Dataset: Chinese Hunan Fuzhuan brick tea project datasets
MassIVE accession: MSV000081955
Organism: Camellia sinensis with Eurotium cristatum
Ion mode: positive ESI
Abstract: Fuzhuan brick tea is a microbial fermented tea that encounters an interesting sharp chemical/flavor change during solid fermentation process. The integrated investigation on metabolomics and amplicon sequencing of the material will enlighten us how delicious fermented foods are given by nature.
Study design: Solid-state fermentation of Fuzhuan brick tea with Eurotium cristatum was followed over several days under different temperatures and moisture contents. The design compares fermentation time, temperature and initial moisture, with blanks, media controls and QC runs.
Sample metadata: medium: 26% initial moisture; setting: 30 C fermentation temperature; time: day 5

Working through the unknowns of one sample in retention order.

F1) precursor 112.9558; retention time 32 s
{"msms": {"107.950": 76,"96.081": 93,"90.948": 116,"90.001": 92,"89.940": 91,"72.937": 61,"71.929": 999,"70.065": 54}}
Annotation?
Reads as inorganic or metal-containing ion. (p = 0.80)

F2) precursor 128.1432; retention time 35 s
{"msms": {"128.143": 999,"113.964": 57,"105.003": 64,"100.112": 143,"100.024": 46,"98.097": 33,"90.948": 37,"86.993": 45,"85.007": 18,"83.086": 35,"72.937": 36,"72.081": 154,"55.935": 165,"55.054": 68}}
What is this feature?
The ion is C8H18N+.

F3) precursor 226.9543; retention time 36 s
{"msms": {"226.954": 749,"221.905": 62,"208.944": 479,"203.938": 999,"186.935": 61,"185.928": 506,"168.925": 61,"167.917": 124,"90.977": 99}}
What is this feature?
Reads as inorganic or metal-containing ion. (p = 0.80)

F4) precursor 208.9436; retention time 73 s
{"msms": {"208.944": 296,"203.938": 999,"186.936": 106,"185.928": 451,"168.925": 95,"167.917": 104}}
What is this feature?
Reads as inorganic or metal-containing ion. (p = 0.80)

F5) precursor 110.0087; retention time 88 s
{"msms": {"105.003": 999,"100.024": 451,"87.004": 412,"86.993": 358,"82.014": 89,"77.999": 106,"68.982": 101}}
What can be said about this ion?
Likely magnesium adduct ion: MgC3H4NO2+. (p = 0.67)

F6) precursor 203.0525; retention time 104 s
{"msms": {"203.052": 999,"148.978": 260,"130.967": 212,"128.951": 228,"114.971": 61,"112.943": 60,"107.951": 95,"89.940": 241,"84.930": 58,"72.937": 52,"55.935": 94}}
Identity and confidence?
Reads as inorganic or metal-containing ion. (p = 0.80)

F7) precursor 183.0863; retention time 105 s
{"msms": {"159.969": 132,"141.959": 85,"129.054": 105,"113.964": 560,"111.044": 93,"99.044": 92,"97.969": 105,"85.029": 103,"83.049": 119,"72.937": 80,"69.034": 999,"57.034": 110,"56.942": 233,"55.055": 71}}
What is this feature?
Likely Mannitol, OCC(O)C(O)C(O)C(O)CO or a close isomer (C6H14O6, [M+H]+). (p = 0.85).
Annotated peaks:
  55.055: C4H7+
  57.034: C3H5O+
  69.034: C4H5O+
  83.049: C5H7O+
  85.029: C4H5O2+ (loss of C2H10O4)
  99.044: C5H7O2+ (loss of CH8O4)
  111.044: C6H7O2+ (loss of H8O4)
  129.054: C6H9O3+ (loss of 3 H2O)
Candidates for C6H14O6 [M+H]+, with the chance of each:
  Mannitol, OCC(O)C(O)C(O)C(O)CO (85%)
  not listed (15%)

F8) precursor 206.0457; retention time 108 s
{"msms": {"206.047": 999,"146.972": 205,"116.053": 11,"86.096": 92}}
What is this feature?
[M+Na]+ of C5H13NO4S, probably choline sulfate, C[N+](C)(C)CCOS(=O)(=O)[O-]. (p = 0.80).
Annotated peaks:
  86.096: C5H12N+
  146.972: C2H4NaO4S+ (loss of C3H9N)
  206.047: C5H13NNaO4S+ (precursor)
Candidates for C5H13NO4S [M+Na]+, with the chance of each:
  choline sulfate, C[N+](C)(C)CCOS(=O)(=O)[O-] (80%)
  not listed (20%)
